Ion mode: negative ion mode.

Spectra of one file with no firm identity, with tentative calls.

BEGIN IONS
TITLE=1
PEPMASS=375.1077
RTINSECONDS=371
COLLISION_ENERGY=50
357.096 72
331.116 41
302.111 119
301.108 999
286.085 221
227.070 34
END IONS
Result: Losses from the precursor: C2H2O3 to 301.108. Formula candidates: C13H20N4O7P- (78% of fragment height). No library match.

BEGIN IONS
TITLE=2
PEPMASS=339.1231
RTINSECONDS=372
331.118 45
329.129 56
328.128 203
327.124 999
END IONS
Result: Tentative composition C20H19O5-. Estimated probability 0.83.

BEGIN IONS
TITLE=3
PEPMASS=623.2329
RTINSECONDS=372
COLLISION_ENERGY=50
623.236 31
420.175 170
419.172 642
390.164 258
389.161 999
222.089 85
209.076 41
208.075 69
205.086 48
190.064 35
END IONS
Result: Formula: undetermined. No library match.

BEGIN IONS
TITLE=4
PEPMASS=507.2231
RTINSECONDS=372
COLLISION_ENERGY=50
507.224 999 C26H35O10- precursor
327.161 10 C20H23O4-
197.097 31 C14H13O-
119.036 22 C4H7O4-
113.024 20 C5H5O3-
101.024 15 C4H5O3-
89.024 18 C3H5O3-
71.014 11 C3H3O2-
59.013 44 C2H3O2-
END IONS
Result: Ion C26H35O10-, likely [M-H]- of C26H36O10; structure open. Estimated probability 0.88.

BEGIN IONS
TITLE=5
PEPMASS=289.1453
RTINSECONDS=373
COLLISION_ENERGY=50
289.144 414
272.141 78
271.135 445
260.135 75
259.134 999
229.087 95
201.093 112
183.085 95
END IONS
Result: Losses from the precursor: H2O to 271.135, CH2O to 259.134. Formula: undetermined. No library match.

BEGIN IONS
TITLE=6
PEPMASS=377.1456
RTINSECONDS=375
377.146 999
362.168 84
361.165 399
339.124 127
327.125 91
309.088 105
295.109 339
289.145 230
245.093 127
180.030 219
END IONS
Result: Composition C16H25O10-; not identified further. A better scan would help confirm this. Some main peaks are unassigned, so the spectrum may be mixed.

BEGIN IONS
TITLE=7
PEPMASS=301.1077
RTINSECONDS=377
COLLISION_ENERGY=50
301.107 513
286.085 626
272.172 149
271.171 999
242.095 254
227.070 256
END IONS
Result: Tentative composition C17H17O5-.

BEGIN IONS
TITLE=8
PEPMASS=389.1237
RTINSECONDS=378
313.087 46
313.081 46
312.080 228
311.077 999 C14H15O8-
END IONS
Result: Ion C20H21O8-, likely [M-H]- of C20H22O8; structure open. A better scan would help confirm this. Estimated probability 0.92.
Candidates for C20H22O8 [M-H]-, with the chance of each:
COc1cc(C(O)C(CO)OC(=O)C=Cc2ccc(O)cc2)cc(OC)c1O (in silico), p=8%
COc1cc(C(O)C(O)COC(=O)C=Cc2ccc(O)cc2)cc(OC)c1O (in silico), p=4%
other, p=88%

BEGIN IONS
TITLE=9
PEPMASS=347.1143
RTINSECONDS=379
274.117 196
273.114 999 C16H17O4-
END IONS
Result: Tentative composition C18H19O7-. Another ion of the same compound would help confirm this. Estimated probability 0.74.

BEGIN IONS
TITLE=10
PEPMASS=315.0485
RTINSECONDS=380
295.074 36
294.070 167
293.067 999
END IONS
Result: Composition C14H12NaO7-; not identified further. Another ion of the same compound would help confirm this. Some main peaks are unassigned, so the spectrum may be mixed.

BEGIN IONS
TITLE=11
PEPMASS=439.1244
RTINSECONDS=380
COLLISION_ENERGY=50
199.062 50 C9H11O5-
196.070 136
195.067 999 C10H11O4-
180.043 269 C9H8O4-•
171.031 23
165.019 140 C8H5O4-
127.040 52 C6H7O3-
END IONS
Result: Tentative composition C20H23O11-. Estimated probability 0.85.

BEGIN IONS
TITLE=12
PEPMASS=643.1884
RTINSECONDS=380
407.098 45 C19H19O10-
404.106 225
403.104 999 C20H19O9-
END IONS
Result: Tentative composition C28H35O17-. Estimated probability 0.62.

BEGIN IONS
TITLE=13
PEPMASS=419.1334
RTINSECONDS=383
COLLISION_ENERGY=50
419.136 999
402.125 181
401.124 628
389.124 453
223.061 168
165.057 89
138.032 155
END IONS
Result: Losses from the precursor: H2O to 401.124, CH2O to 389.124. Formula: undetermined. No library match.

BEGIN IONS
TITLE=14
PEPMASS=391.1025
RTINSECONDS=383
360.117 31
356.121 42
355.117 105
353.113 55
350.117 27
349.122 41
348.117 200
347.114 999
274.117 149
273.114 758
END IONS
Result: Losses from the precursor: CO2 to 347.114. Formula candidates: C19H19O9- (47% of fragment height). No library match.

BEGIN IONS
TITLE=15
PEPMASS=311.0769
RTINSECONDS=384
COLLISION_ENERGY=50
311.078 999 C14H15O8- precursor
267.088 160 C13H15O6-
252.065 340 C12H12O6-•
193.051 56 C10H9O4-
175.040 234 C10H7O3-
133.031 80
132.021 51
END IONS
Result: Tentative composition C14H15O8-. Estimated probability 0.83.
